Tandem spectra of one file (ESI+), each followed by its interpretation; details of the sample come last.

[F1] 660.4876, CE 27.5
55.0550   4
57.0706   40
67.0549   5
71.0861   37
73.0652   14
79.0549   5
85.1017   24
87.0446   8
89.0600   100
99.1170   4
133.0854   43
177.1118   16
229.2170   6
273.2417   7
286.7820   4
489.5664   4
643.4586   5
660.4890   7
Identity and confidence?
[M+NH4]+ of C32H66O12; a weak lead is CCCCCCCCCCOCCOCCOCCOCCOCCOCCOCCOCCOCCOCCOCCO or something close to it. (p = 0.59).
Ranked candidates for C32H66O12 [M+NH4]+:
  CCCCCCCCCCOCCOCCOCCOCCOCCOCCOCCOCCOCCOCCOCCO: 59%
  not listed: 41%
Assigned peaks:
  m/z 57.0706 C4H9+
  m/z 67.0549 C5H7+
  m/z 71.0861 C5H11+
  m/z 73.0652 C4H9O+
  m/z 79.0549 C6H7+
  m/z 85.1017 C6H13+
  m/z 87.0446 C4H7O2+
  m/z 89.0600 C4H9O2+
  m/z 133.0854 C6H13O3+
  m/z 177.1118 C8H17O4+
  m/z 273.2417 C16H33O3+
  m/z 660.4890 C32H70NO12+ precursor

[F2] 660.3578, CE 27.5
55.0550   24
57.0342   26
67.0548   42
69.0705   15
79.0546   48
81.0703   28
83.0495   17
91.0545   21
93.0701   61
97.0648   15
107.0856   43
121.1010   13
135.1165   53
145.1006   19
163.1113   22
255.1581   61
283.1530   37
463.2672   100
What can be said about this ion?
C32H54NO13+; most likely C32H50O13 as [M+NH4]+. No structure assigned. (p = 0.81).
Assigned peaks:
  m/z 55.0550 C4H7+
  m/z 57.0342 C3H5O+
  m/z 67.0548 C5H7+
  m/z 69.0705 C5H9+
  m/z 79.0546 C6H7+
  m/z 81.0703 C6H9+
  m/z 83.0495 C5H7O+
  m/z 91.0545 C7H7+
  m/z 93.0701 C7H9+
  m/z 97.0648 C6H9O+
  m/z 107.0856 C8H11+
  m/z 121.1010 C9H13+
  m/z 135.1165 C10H15+
  m/z 145.1006 C11H13+
  m/z 163.1113 C11H15O+
  m/z 255.1581 C14H23O4+
  m/z 283.1530 C15H23O5+
  m/z 463.2672 C26H39O7+

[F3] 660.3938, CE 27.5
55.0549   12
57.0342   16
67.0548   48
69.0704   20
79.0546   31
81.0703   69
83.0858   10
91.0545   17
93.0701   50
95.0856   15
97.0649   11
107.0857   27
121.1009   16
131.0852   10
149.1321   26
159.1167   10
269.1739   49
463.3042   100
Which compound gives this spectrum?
C33H58NO12+; most likely C33H54O12 as [M+NH4]+. No structure assigned. (p = 0.81).
Assigned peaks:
  m/z 55.0549 C4H7+
  m/z 57.0342 C3H5O+
  m/z 67.0548 C5H7+
  m/z 69.0704 C5H9+
  m/z 79.0546 C6H7+
  m/z 81.0703 C6H9+
  m/z 83.0858 C6H11+
  m/z 91.0545 C7H7+
  m/z 93.0701 C7H9+
  m/z 95.0856 C7H11+
  m/z 97.0649 C6H9O+
  m/z 107.0857 C8H11+
  m/z 121.1009 C9H13+
  m/z 131.0852 C10H11+
  m/z 149.1321 C11H17+
  m/z 159.1167 C12H15+
  m/z 269.1739 C15H25O4+
  m/z 463.3042 C27H43O6+

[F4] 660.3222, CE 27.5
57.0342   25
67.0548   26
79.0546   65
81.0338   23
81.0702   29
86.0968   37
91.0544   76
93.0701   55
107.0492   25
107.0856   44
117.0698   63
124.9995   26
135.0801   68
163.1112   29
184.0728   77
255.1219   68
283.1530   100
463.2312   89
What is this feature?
Fragments with one fitting formula: 163.1112 C11H15O+, 135.0801 C9H11O+, 117.0698 C9H9+, 107.0856 C8H11+, 107.0492 C7H7O+, 93.0701 C7H9+, 91.0544 C7H7+, 86.0968 C5H12N+, 81.0702 C6H9+, 81.0338 C5H5O+, 79.0546 C6H7+. Often a marker: 91.0544 (benzyl or tropylium); isomers are possible. Ranked ion formulas (unconfirmed): C31H50NO14+, score 0.47. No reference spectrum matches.

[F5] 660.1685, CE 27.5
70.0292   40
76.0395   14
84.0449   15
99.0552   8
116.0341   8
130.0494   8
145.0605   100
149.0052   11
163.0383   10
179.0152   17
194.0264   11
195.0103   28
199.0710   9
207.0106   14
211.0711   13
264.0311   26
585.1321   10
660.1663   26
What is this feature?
C26H34N3O15S+; most likely C26H33N3O15S as [M+H]+. No structure assigned. Class: Carboxylic acids and derivatives. (p = 0.85).
Assigned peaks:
  m/z 70.0292 C3H4NO+
  m/z 76.0395 C2H6NO2+
  m/z 84.0449 C4H6NO+
  m/z 99.0552 C4H7N2O+
  m/z 116.0341 C4H6NO3+
  m/z 130.0494 C5H8NO3+
  m/z 145.0605 C5H9N2O3+
  m/z 149.0052 C8H5OS+
  m/z 163.0383 C9H7O3+
  m/z 179.0152 C9H7O2S+
  m/z 194.0264 C9H8NO2S+
  m/z 195.0103 C9H7O3S+
  m/z 199.0710 C8H11N2O4+
  m/z 207.0106 C10H7O3S+
  m/z 211.0711 C9H11N2O4+
  m/z 264.0311 C3H10N3O11+
  m/z 660.1663 C26H34N3O15S+ precursor

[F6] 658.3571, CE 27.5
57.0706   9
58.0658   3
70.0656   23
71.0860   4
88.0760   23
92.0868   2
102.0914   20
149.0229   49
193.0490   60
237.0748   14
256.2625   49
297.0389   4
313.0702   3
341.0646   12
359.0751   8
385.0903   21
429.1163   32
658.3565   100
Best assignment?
Ranked ion formulas (unconfirmed): C36H52NO10+, score 0.88. Assuming C36H52NO10+: fragments: 429.1163 C22H21O9+, 385.0903 C20H17O8+, 359.0751 C18H15O8+, 341.0646 C18H13O7+, 313.0702 C17H13O6+, 297.0389 C16H9O6+, 256.2625 C16H34NO+, 237.0748 C12H13O5+, 193.0490 C10H9O4+, 149.0229 C8H5O3+, 102.0914 C5H12NO+, 88.0760 C4H10NO+, 71.0860 C5H11+, 70.0656 C4H8N+, 58.0658 C3H8N+, 57.0706 C4H9+. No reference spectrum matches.

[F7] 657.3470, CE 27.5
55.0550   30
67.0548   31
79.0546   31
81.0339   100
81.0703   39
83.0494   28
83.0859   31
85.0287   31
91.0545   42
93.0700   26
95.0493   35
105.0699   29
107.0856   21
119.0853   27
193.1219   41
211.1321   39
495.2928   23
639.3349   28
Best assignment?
C33H53O13+; most likely C33H52O13 as [M+H]+. No structure assigned. (p = 0.75).
Assigned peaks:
  m/z 55.0550 C4H7+
  m/z 67.0548 C5H7+
  m/z 79.0546 C6H7+
  m/z 81.0339 C5H5O+
  m/z 81.0703 C6H9+
  m/z 83.0494 C5H7O+
  m/z 83.0859 C6H11+
  m/z 85.0287 C4H5O2+
  m/z 91.0545 C7H7+
  m/z 93.0700 C7H9+
  m/z 95.0493 C6H7O+
  m/z 105.0699 C8H9+
  m/z 107.0856 C8H11+
  m/z 119.0853 C9H11+
  m/z 193.1219 C12H17O2+
  m/z 211.1321 C12H19O3+
  m/z 639.3349 C33H51O12+

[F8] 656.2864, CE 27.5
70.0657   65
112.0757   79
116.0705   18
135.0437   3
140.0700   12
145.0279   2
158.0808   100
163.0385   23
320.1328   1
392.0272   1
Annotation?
Fragments with one fitting formula: 158.0808 C7H12NO3+, 140.0700 C7H10NO2+, 116.0705 C5H10NO2+, 112.0757 C6H10NO+. No formula scored well. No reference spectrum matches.

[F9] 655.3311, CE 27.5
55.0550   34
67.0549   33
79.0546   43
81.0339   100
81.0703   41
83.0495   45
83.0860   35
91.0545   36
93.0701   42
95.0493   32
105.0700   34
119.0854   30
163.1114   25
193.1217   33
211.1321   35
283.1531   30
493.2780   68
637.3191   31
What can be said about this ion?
Best ion formula, uncertain: C33H51O13+. (p = 0.81).
Assigned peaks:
  m/z 55.0550 C4H7+
  m/z 67.0549 C5H7+
  m/z 79.0546 C6H7+
  m/z 81.0339 C5H5O+
  m/z 81.0703 C6H9+
  m/z 83.0495 C5H7O+
  m/z 83.0860 C6H11+
  m/z 91.0545 C7H7+
  m/z 93.0701 C7H9+
  m/z 95.0493 C6H7O+
  m/z 105.0700 C8H9+
  m/z 119.0854 C9H11+
  m/z 163.1114 C11H15O+
  m/z 193.1217 C12H17O2+
  m/z 211.1321 C12H19O3+
  m/z 283.1531 C15H23O5+
  m/z 493.2780 C27H41O8+
  m/z 637.3191 C33H49O12+

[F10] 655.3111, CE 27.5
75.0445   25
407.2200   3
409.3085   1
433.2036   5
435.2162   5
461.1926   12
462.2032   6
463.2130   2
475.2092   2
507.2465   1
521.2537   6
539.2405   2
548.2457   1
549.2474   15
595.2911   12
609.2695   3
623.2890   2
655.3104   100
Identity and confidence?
Neutral losses: C2H6O to 609.2695, C2H4O2 to 595.2911. Fragments with one fitting formula: 75.0445 C3H7O2+. No formula scored well. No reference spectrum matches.

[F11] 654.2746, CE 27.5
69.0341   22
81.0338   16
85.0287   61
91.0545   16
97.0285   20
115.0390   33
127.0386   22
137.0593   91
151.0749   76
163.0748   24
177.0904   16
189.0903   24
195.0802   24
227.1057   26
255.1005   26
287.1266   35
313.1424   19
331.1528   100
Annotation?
C31H44NO14+; most likely C31H40O14 as [M+NH4]+. No structure assigned. (p = 0.73).
Assigned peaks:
  m/z 69.0341 C4H5O+
  m/z 81.0338 C5H5O+
  m/z 85.0287 C4H5O2+
  m/z 91.0545 C7H7+
  m/z 97.0285 C5H5O2+
  m/z 115.0390 C5H7O3+
  m/z 127.0386 C6H7O3+
  m/z 137.0593 C8H9O2+
  m/z 151.0749 C9H11O2+
  m/z 163.0748 C10H11O2+
  m/z 177.0904 C11H13O2+
  m/z 189.0903 C12H13O2+
  m/z 195.0802 C14H11O+
  m/z 227.1057 C15H15O2+
  m/z 255.1005 C16H15O3+
  m/z 287.1266 C17H19O4+
  m/z 313.1424 C19H21O4+
  m/z 331.1528 C19H23O5+

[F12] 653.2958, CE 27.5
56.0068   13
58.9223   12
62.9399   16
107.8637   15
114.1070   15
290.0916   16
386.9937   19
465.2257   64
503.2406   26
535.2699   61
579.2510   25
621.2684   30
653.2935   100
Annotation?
Best ion formula, uncertain: C37H41N4O7+. (p = 0.61).
Assigned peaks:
  m/z 290.0916 C17H12N3O2+
  m/z 465.2257 C28H33O6+
  m/z 621.2684 C36H37N4O6+
  m/z 653.2935 C37H41N4O7+ precursor

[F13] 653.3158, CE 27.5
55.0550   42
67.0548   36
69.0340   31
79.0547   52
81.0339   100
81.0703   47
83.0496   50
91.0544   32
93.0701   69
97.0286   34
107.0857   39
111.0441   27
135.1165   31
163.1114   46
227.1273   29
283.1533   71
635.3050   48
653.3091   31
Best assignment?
Neutral losses: H2O to 635.3050. Ranked ion formulas (unconfirmed): C33H49O13+, score 0.89. If right, neutral C33H48O13, [M+H]+. Assuming C33H49O13+: fragments: 635.3050 C33H47O12+, 283.1533 C15H23O5+, 227.1273 C12H19O4+, 163.1114 C11H15O+, 135.1165 C10H15+, 111.0441 C6H7O2+, 107.0857 C8H11+, 97.0286 C5H5O2+, 93.0701 C7H9+, 91.0544 C7H7+, 83.0496 C5H7O+, 81.0703 C6H9+, 81.0339 C5H5O+, 79.0547 C6H7+, 69.0340 C4H5O+, 67.0548 C5H7+, 55.0550 C4H7+. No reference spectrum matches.

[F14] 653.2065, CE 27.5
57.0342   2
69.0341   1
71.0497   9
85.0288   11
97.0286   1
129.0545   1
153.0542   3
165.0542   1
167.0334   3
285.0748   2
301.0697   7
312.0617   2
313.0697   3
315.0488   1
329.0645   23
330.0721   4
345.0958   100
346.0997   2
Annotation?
[M+H]+ of C30H36O16; a weak lead is 3',4',5'-Trimethoxytricetin 7-[rhamnosyl-(1->6)-glucoside], COc1cc(-c2cc(=O)c3c(O)cc(OC4OC(COC5OC(C)C(O)C(O)C5O)C(O)C(O)C4O)cc3o2)cc(OC)c1OC or something close to it. (p = 0.56).
Assigned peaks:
  m/z 71.0497 C4H7O+
  m/z 85.0288 C4H5O2+
  m/z 301.0697 C16H13O6+
  m/z 329.0645 C17H13O7+
  m/z 345.0958 C18H17O7+

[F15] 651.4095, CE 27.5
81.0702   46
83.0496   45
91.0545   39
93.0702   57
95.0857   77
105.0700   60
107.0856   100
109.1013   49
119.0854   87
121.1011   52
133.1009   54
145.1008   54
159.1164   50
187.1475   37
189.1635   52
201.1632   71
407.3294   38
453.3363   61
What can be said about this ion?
Likely Arjunglucoside II, CC1(C)CCC2(C(=O)OC3OC(CO)C(O)C(O)C3O)CCC3(C)C(=CCC4C5(C)CC(O)C(O)C(C)(CO)C5CCC43C)C2C1 or a close isomer (C36H58O10, [M+H]+). (p = 0.71).
Assigned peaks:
  m/z 81.0702 C6H9+
  m/z 83.0496 C5H7O+
  m/z 91.0545 C7H7+
  m/z 93.0702 C7H9+
  m/z 95.0857 C7H11+
  m/z 105.0700 C8H9+
  m/z 107.0856 C8H11+
  m/z 109.1013 C8H13+
  m/z 119.0854 C9H11+
  m/z 121.1011 C9H13+
  m/z 133.1009 C10H13+
  m/z 145.1008 C11H13+
  m/z 159.1164 C12H15+
  m/z 187.1475 C14H19+
  m/z 189.1635 C14H21+
  m/z 201.1632 C15H21+
  m/z 407.3294 C29H43O+
  m/z 453.3363 C30H45O3+

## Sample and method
Study organism: Nerium oleander
MS platform: Q Exactive
Title: Reference metabolome of Nerium oleander, several tissues, redundant spectra removed
